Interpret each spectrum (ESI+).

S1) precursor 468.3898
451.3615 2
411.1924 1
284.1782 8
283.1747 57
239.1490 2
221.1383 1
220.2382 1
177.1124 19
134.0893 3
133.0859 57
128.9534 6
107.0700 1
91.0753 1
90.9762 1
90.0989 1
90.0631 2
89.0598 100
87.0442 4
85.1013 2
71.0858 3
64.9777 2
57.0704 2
Ion C24H54NO7+, likely [M+NH4]+ of C24H50O7; structure open. Class: Organooxygen compounds. Estimated probability 0.83. Eluted at 4.6 min.
Possible structures for C24H50O7 [M+NH4]+ (probability): Hexaethylene glycol monododecyl ether, CCCCCCCCCCCCOCCOCCOCCOCCOCCOCCO, p=38%; CCCCCCCCCCC(C)OCCOCCOCCOCCOCCOCCO (in silico), p=5%; none of these, p=57%
Fragment ions: 283.1747 C12H27O7+; 87.0442 C4H7O2+

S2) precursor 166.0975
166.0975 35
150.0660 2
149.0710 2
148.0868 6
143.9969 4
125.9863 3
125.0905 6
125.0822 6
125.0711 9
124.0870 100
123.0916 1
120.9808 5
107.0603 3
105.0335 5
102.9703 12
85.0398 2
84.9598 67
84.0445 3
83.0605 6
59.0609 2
Tentative composition C8H12N3O+. Estimated probability 0.68. Eluted at 4.5 min.
Possible structures for C8H11N3O [M+H]+ (probability): N-(4,6-dimethylpyrimidin-2-yl)acetamide, CC(=O)Nc1nc(C)cc(C)n1, p=4%; 1-(4,6-dimethyl-1,3,5-triazin-2-yl)propan-2-one, CC(=O)Cc1nc(C)nc(C)n1, p=3%; N-(2,6-dimethylpyrimidin-4-yl)acetamide, CC(=O)Nc1cc(C)nc(C)n1 (in silico), p=3%; none of these, p=90%
Fragment ions: 166.0975 C8H12N3O+ (precursor); 148.0868 C8H10N3+ (H2O lost); 125.0711 C6H9N2O+ (C2H3N lost); 124.0870 C6H10N3+ (C2H2O lost); 105.0335 C7H5O+ (CH7N3 lost); 83.0605 C4H7N2+ (C4H5NO lost)

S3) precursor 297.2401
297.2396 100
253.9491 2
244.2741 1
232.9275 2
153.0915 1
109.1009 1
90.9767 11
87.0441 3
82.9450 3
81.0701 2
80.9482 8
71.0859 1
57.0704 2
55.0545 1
Ion formula C16H34NaO3+; adduct and structure open. This ion alone may not settle the call. Eluted at 4.7 min.

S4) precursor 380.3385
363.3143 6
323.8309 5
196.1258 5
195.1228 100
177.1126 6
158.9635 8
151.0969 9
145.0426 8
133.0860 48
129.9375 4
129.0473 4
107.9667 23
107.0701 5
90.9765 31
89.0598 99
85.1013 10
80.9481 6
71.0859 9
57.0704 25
[M+NH4]+ of C20H42O5; a weak lead is 3,6,9,12-Tetraoxatetracosan-1-ol, CCCCCCCCCCCCOCCOCCOCCOCCO or something close to it. Estimated probability 0.67. Eluted at 4.6 min.
Possible structures for C20H42O5 [M+NH4]+ (probability): 3,6,9,12-Tetraoxatetracosan-1-ol, CCCCCCCCCCCCOCCOCCOCCOCCO, p=67%; 2-[2-[2-(2-dodecan-2-yloxyethoxy)ethoxy]ethoxy]ethanol, CCCCCCCCCCC(C)OCCOCCOCCOCCO, p=9%; 2-[2-[2-(2-dodecan-3-yloxyethoxy)ethoxy]ethoxy]ethanol, CCCCCCCCCC(CC)OCCOCCOCCOCCO, p=6%; none of these, p=18%
Fragment ions: 195.1228 C8H19O5+; 151.0969 C6H15O4+; 107.0701 C4H11O3+; 85.1013 C6H13+; 71.0859 C5H11+; 57.0704 C4H9+

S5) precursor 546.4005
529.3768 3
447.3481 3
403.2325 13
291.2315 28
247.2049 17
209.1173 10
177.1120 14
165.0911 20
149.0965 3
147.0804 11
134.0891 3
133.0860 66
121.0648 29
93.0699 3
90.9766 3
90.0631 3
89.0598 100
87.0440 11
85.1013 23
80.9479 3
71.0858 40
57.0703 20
[M+NH4]+ of C29H52O8; a weak lead is CCCCCCCCCc1ccc(OCCOCCOCCOCCOCCOCCOCCO)cc1 or something close to it. Estimated probability 0.52. Eluted at 4.5 min.
Possible structures for C29H52O8 [M+NH4]+ (probability): CCCCCCCCCc1ccc(OCCOCCOCCOCCOCCOCCOCCO)cc1, p=22%; CCCCCCC(C)(C)c1ccc(OCCOCCOCCOCCOCCOCCOCCO)cc1, p=18%; none of these, p=60%
Fragment ions: 403.2325 C20H35O8+; 291.2315 C19H31O2+; 247.2049 C17H27O+; 209.1173 C12H17O3+; 165.0911 C10H13O2+; 147.0804 C10H11O+; 121.0648 C8H9O+; 87.0440 C4H7O2+; 85.1013 C6H13+; 71.0858 C5H11+; 57.0703 C4H9+

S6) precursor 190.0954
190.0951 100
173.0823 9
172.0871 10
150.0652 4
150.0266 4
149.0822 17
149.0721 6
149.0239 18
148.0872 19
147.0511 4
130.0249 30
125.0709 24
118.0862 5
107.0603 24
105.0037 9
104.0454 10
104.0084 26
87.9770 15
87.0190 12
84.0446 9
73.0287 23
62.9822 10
Fragments with one fitting formula: 118.0862 C5H12NO2+, 107.0603 C6H7N2+, 84.0446 C4H6NO+. Commonly read as 84.0446 (glutamate or glutamine fragment), though other structures fit. Eluted at 4.6 min.

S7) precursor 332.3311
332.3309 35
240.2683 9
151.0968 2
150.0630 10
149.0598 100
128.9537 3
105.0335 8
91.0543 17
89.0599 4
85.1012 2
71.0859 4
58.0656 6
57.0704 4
Ion formula C23H42N+; adduct and structure open. Much of the strong signal is not assigned to this ion. Eluted at 4.7 min.

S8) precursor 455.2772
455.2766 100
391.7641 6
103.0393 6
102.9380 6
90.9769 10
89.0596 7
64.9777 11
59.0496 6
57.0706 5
Ion formula C26H40NaO5+; adduct and structure open. This ion alone may not settle the call. Eluted at 4.6 min.

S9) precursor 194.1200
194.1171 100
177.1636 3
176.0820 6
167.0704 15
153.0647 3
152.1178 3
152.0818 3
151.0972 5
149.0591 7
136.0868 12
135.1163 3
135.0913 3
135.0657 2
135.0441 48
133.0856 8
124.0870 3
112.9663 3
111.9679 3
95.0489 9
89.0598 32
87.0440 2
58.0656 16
Fragments with one fitting formula: 89.0598 C4H9O2+, 58.0656 C3H8N+. Commonly read as 89.0598 (polyethylene glycol unit), though other structures fit. Eluted at 4.6 min.

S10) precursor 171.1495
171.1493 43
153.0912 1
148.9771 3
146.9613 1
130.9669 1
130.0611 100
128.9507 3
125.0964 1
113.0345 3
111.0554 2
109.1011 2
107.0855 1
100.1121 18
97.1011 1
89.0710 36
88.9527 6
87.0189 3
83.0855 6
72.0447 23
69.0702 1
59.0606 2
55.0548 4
Ion C9H19N2O+, likely [M+H]+ of C9H18N2O; structure open. Eluted at 4.5 min.

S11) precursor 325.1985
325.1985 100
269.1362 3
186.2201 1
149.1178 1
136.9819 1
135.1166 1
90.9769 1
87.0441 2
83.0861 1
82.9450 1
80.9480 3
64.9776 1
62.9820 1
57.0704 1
Ion C16H30NaO5+, likely [M+Na]+ of C16H30O5; structure open. Eluted at 4.7 min.

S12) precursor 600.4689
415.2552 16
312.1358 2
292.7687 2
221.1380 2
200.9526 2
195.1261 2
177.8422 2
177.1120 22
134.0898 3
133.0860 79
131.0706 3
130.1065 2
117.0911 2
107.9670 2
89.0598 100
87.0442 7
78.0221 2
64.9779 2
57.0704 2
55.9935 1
Likely Polidocanol, CCCCCCCCCCCCOCCOCCOCCOCCOCCOCCOCCOCCOCCO or a close isomer (C30H62O10, [M+NH4]+). Estimated probability 0.85. Eluted at 4.6 min.
Possible structures for C30H62O10 [M+NH4]+ (probability): Polidocanol, CCCCCCCCCCCCOCCOCCOCCOCCOCCOCCOCCOCCOCCO, p=85%; none of these, p=15%
Fragment ions: 415.2552 C18H39O10+; 177.1120 C8H17O4+; 133.0860 C6H13O3+; 89.0598 C4H9O2+; 87.0442 C4H7O2+

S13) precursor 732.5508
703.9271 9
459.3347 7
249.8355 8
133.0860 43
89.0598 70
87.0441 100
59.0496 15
[M+NH4]+ of C36H74O13; a weak lead is CCCCCCCCCCCCOCCOCCOCCOCCOCCOCCOCCOCCOCCOCCOCCOCCO or something close to it. Estimated probability 0.54. Eluted at 4.5 min.
Possible structures for C36H74O13 [M+NH4]+ (probability): CCCCCCCCCCCCOCCOCCOCCOCCOCCOCCOCCOCCOCCOCCOCCOCCO, p=54%; CCCCCCCCCCCCC(O)COCCOCCOCCOCCOCCOCCOCCOCCOCCOCCOCCO, p=3%; none of these, p=43%
Fragment ions: 133.0860 C6H13O3+; 89.0598 C4H9O2+; 87.0441 C4H7O2+; 59.0496 C3H7O+

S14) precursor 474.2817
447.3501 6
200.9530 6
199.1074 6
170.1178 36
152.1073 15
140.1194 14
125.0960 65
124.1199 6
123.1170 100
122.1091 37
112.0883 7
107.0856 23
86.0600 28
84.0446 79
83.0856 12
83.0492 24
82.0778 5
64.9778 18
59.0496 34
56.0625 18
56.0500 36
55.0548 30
Ion C22H40N3O8+, likely [M+NH4]+ of C22H36N2O8; structure open. This ion alone may not settle the call. Estimated probability 0.86. Eluted at 4.6 min.
Fragment ions: 199.1074 C9H15N2O3+; 170.1178 C9H16NO2+; 152.1073 C9H14NO+; 125.0960 C8H13O+; 123.1170 C9H15+; 107.0856 C8H11+; 86.0600 C4H8NO+; 84.0446 C4H6NO+; 83.0856 C6H11+; 83.0492 C5H7O+; 59.0496 C3H7O+; 56.0500 C3H6N+; 55.0548 C4H7+

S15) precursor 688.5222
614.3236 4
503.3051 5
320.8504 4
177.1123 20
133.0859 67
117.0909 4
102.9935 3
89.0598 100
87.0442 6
Ion C34H74NO12+, likely [M+NH4]+ of C34H70O12; structure open. Estimated probability 0.88. Eluted at 4.5 min.
Possible structures for C34H70O12 [M+NH4]+ (probability): CCCCCCCCCCCCOCCOCCOCCOCCOCCOCCOCCOCCOCCOCCOCCO, p=36%; CCCCCCCCCCC(C)OCCOCCOCCOCCOCCOCCOCCOCCOCCOCCOCCO (in silico), p=4%; none of these, p=60%
Fragment ions: 503.3051 C22H47O12+; 177.1123 C8H17O4+; 133.0859 C6H13O3+; 89.0598 C4H9O2+; 87.0442 C4H7O2+

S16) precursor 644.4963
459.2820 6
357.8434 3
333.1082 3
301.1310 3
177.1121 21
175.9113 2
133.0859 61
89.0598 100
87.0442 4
Ion C32H70NO11+, likely [M+NH4]+ of C32H66O11; structure open. Estimated probability 0.89. Eluted at 4.5 min.
Possible structures for C32H66O11 [M+NH4]+ (probability): CCCCCCCCCCCCOCCOCCOCCOCCOCCOCCOCCOCCOCCOCCO, p=37%; CC(C)CC(C)CC(CC(C)C)OCCOCCOCCOCCOCCOCCOCCOCCOCCOCCO, p=6%; CCCCCCCCCCC(C)OCCOCCOCCOCCOCCOCCOCCOCCOCCOCCO (in silico), p=4%; none of these, p=53%
Fragment ions: 459.2820 C20H43O11+; 177.1121 C8H17O4+; 133.0859 C6H13O3+; 89.0598 C4H9O2+; 87.0442 C4H7O2+

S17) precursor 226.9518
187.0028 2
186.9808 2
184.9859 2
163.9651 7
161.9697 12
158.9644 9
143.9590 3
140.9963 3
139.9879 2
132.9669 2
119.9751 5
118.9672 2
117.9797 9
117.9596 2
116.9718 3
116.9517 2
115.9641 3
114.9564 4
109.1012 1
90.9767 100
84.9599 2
Reads as inorganic or metal-containing ion. Estimated probability 0.80. Eluted at 4.7 min.

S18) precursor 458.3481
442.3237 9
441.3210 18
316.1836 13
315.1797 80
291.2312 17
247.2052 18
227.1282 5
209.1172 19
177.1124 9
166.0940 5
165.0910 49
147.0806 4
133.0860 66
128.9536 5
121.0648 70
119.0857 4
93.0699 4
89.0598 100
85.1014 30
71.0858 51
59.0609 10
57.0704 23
[M+NH4]+ of C25H44O6; a weak lead is CCCCCCCCCc1ccc(OCCOCCOCCOCCOCCO)cc1 or something close to it. Estimated probability 0.51. Eluted at 4.5 min.
Possible structures for C25H44O6 [M+NH4]+ (probability): CCCCCCC(C)(C)c1ccc(OCCOCCOCCOCCOCCO)cc1, p=28%; CCCCCCCCCc1ccc(OCCOCCOCCOCCOCCO)cc1, p=14%; none of these, p=58%
Fragment ions: 441.3210 C25H45O6+ (NH3 lost); 315.1797 C16H27O6+; 247.2052 C17H27O+; 227.1282 C12H19O4+; 209.1172 C12H17O3+; 165.0910 C10H13O2+; 147.0806 C10H11O+; 121.0648 C8H9O+; 93.0699 C7H9+; 85.1014 C6H13+; 71.0858 C5H11+; 57.0704 C4H9+

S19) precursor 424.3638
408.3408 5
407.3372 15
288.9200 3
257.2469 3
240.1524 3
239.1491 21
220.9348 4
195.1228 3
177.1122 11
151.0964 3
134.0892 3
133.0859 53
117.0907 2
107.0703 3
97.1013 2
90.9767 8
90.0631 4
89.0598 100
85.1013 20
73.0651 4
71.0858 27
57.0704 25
[M+NH4]+ of C22H46O6; a weak lead is Laureth-5, CCCCCCCCCCCCOCCOCCOCCOCCOCCO or something close to it. Estimated probability 0.69. Eluted at 4.7 min.
Possible structures for C22H46O6 [M+NH4]+ (probability): Laureth-5, CCCCCCCCCCCCOCCOCCOCCOCCOCCO, p=69%; CCCCCC(C)CCCCCOCCOCCOCCOCCOCCO, p=7%; CCCCCCCCC(C)CCOCCOCCOCCOCCOCCO, p=6%; CCCCCCC(C)CCCCOCCOCCOCCOCCOCCO, p=3%; none of these, p=15%
Fragment ions: 407.3372 C22H47O6+ (NH3 lost); 239.1491 C10H23O6+; 85.1013 C6H13+; 73.0651 C4H9O+; 71.0858 C5H11+; 57.0704 C4H9+

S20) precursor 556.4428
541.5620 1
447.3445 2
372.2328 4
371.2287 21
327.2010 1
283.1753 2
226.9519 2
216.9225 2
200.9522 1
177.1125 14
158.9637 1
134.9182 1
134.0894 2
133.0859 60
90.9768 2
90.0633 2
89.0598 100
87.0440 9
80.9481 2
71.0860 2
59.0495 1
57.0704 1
Likely Octaethylene glycol monododecyl ether, CCCCCCCCCCCCOCCOCCOCCOCCOCCOCCOCCOCCO or a close isomer (C28H58O9, [M+NH4]+). Estimated probability 0.74. Eluted at 4.6 min.
Possible structures for C28H58O9 [M+NH4]+ (probability): Octaethylene glycol monododecyl ether, CCCCCCCCCCCCOCCOCCOCCOCCOCCOCCOCCOCCO, p=74%; none of these, p=26%
Fragment ions: 371.2287 C16H35O9+; 177.1125 C8H17O4+; 133.0859 C6H13O3+; 89.0598 C4H9O2+; 87.0440 C4H7O2+

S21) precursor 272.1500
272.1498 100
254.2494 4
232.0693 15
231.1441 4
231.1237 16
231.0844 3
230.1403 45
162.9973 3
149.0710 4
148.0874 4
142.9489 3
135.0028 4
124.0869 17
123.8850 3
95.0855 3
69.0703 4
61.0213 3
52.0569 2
Tentative composition C14H18N5O+. This ion alone may not settle the call. Estimated probability 0.76. Eluted at 4.7 min.
Fragment ions: 272.1498 C14H18N5O+ (precursor); 231.1237 C12H15N4O+ (C2H3N lost); 230.1403 C12H16N5+ (C2H2O lost); 149.0710 C8H9N2O+; 148.0874 C8H10N3+; 124.0869 C6H10N3+; 95.0855 C7H11+; 69.0703 C5H9+

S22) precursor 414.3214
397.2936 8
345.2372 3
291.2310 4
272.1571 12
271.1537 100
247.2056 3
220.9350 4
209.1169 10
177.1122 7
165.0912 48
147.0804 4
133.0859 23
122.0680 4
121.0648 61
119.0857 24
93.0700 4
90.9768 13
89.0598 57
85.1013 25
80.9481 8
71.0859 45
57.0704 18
[M+NH4]+ of C23H40O5; a weak lead is nonoxynol 4, CCCCCCCCCc1ccc(OCCOCCOCCOCCO)cc1 or something close to it. Estimated probability 0.51. Eluted at 4.5 min.
Possible structures for C23H40O5 [M+NH4]+ (probability): CCCCCCC(C)(C)c1ccc(OCCOCCOCCOCCO)cc1, p=30%; nonoxynol 4, CCCCCCCCCc1ccc(OCCOCCOCCOCCO)cc1, p=19%; none of these, p=51%
Fragment ions: 397.2936 C23H41O5+ (NH3 lost); 271.1537 C14H23O5+; 209.1169 C12H17O3+; 165.0912 C10H13O2+; 147.0804 C10H11O+; 121.0648 C8H9O+; 119.0857 C9H11+; 85.1013 C6H13+; 71.0859 C5H11+; 57.0704 C4H9+

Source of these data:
MS platform: Q Exactive
Method: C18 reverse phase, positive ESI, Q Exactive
Run type: blank
